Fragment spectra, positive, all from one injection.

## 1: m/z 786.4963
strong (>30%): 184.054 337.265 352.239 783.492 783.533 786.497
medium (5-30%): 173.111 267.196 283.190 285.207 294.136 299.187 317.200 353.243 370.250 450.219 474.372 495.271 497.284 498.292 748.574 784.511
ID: No confident formula. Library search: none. Retention 5.8 min.

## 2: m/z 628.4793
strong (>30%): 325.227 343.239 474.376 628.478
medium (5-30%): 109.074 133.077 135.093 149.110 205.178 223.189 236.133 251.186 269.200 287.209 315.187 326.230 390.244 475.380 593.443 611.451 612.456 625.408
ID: Precursor loses NH3 to 611.451. No confident formula. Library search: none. Retention 6.0 min.

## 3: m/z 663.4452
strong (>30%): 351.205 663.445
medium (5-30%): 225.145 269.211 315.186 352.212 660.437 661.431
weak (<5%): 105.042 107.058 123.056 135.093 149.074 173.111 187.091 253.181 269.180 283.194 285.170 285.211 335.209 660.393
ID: No confident formula. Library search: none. Retention 6.1 min.

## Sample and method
Source: Cortinarius cacaocolor
Mass spectrometer: impact HD
This injection: material: mushroom fruiting body tissue; setting: wild collected, mushroom festival, rural; extract: methanol
Title: Mount Pisgah Mushrooms 2019 Samples
Keywords: Mushrooms, Mount Pisgah
